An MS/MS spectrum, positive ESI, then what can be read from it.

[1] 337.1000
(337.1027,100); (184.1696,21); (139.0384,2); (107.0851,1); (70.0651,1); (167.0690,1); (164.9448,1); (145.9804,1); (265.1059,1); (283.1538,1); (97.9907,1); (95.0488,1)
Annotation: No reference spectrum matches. No formula scored well. By mass alone: 107.0851 C8H11+, 70.0651 C4H8N+. Retention time: 89 s.

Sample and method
Organism or sample type: Homo sapiens
Mass spectrometer: Q Exactive
Run details: material: oral cavity swab; extract: ethanol-water (9:1); method: C18 reverse phase, positive ESI, Q Exactive; time: day 4
